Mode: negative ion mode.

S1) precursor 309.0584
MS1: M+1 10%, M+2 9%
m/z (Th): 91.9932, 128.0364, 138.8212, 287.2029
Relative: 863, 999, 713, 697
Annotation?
Likely formula C10H18N2O5S2 ([M-H]-, ion C10H17N2O5S2-). A better scan would help confirm this. Eluted at 10.5 min. CE 53.
Fragment ions: 128.0364: C5H6NO3-
Chance of each structure for C10H18N2O5S2 [M-H]-: CSCSCC(NC(=O)CCC(N)C(=O)O)C(=O)O (in silico) (0.14) | CCSSCC(NC(=O)CCC(N)C(=O)O)C(=O)O (in silico) (0.04) | not listed (0.82)

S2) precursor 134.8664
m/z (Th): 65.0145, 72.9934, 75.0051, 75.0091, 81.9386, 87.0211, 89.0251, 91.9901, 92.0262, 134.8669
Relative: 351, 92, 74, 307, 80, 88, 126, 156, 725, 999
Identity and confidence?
Unassigned. The spectrum may be mixed. Eluted at 10.6 min. CE 53.

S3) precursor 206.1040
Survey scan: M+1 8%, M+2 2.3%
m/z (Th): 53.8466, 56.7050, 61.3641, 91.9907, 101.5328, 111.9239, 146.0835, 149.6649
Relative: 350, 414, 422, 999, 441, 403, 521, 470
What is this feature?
Tentative composition C8H16NO5-. A better scan would help confirm this. Some main peaks are unassigned, so the spectrum may be mixed. Eluted at 10.5 min. CE 53.

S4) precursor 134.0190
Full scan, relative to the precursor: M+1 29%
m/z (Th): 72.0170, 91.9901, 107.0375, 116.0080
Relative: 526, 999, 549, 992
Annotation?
Tentative composition C5HN4O-. The selected precursor is its M+1 isotope peak. Eluted at 10.5 min. CE 53.

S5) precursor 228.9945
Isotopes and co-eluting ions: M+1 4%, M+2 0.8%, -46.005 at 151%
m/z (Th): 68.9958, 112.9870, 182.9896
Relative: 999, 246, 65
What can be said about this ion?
Tentative composition C4H3F6O4-. Eluted at 10.8 min. CE 53.
Fragment ions: 68.9958: CF3- | 182.9896: C3HF6O2-

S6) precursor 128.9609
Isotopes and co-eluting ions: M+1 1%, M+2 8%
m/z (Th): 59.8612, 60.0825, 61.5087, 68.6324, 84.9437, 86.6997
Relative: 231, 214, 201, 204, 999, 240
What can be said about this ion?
Reads as inorganic or metal-containing ion. A better scan would help confirm this. Eluted at 10.7 min. CE 53.

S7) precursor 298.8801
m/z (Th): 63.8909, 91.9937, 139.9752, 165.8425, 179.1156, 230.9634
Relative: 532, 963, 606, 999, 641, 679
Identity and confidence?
Reads as inorganic or metal-containing ion. Eluted at 10.8 min. CE 53.

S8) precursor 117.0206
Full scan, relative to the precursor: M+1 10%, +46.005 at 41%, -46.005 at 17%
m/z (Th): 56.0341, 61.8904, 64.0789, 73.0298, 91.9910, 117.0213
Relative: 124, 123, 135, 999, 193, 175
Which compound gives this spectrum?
Tentative composition C5HN4-. This ion alone may not settle the call. Eluted at 10.8 min. CE 53.

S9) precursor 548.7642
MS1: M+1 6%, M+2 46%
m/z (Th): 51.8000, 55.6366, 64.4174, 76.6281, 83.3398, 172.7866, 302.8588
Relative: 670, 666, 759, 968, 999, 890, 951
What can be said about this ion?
Reads as inorganic or metal-containing ion. A better scan would help confirm this. Eluted at 10.9 min. CE 53.

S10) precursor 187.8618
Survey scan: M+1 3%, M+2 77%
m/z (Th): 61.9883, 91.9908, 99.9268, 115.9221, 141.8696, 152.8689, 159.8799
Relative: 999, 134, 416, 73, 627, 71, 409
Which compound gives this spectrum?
Reads as inorganic or metal-containing ion. Eluted at 10.5 min. CE 53.

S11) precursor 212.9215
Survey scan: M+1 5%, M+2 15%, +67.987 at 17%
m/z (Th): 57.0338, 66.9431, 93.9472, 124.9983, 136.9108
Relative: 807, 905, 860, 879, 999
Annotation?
Reads as inorganic or metal-containing ion. Eluted at 10.8 min. CE 53.

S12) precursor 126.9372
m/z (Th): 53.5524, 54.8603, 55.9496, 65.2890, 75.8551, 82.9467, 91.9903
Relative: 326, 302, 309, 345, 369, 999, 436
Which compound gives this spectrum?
Reads as inorganic or metal-containing ion. A better scan would help confirm this. Eluted at 10.8 min. CE 53.

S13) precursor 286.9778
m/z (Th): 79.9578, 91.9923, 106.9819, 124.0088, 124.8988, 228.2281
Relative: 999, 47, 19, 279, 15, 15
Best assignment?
Reads as inorganic or metal-containing ion. A better scan would help confirm this. Eluted at 10.9 min. CE 53.

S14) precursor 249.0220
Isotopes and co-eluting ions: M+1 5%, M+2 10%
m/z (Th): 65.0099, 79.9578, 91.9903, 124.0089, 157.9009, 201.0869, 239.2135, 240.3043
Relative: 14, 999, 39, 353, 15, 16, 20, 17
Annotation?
Probably not a sample metabolite as such: calcium adduct ion, CaC12H7N3O-. A better scan would help confirm this. Eluted at 10.9 min. CE 53.

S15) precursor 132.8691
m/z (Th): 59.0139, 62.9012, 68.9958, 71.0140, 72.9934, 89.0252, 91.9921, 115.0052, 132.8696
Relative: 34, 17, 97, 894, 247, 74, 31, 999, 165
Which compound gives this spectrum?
Unknown. The spectrum may be mixed. Eluted at 10.6 min. CE 53.

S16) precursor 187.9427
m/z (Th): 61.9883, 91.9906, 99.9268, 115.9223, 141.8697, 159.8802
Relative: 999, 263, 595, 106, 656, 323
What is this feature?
Reads as inorganic or metal-containing ion. The spectrum may be mixed. Eluted at 10.5 min. CE 53.

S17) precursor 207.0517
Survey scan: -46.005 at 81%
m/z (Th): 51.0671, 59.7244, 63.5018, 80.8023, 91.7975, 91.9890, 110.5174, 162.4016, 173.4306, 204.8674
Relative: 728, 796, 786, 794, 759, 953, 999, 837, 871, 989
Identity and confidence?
Tentative composition C7H11O7-. A better scan would help confirm this. Some main peaks are unassigned, so the spectrum may be mixed. Eluted at 10.6 min. CE 53.

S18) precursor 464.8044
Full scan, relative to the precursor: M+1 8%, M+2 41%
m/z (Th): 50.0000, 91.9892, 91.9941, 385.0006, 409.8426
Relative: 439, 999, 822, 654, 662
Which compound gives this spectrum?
Reads as inorganic or metal-containing ion. A better scan would help confirm this. Eluted at 10.8 min. CE 53.

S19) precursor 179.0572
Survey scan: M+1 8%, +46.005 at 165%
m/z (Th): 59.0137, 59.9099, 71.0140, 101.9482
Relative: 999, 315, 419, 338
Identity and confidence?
Tentative composition C7H7N4O2-. A better scan would help confirm this. Eluted at 10.5 min. CE 53.
Fragment ions: 59.0137: C2H3O2- | 71.0140: C3H3O2-

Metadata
Mass spectrometer: Thermo Q Exactive Orbitrap
Run type: pooled QC
Sample: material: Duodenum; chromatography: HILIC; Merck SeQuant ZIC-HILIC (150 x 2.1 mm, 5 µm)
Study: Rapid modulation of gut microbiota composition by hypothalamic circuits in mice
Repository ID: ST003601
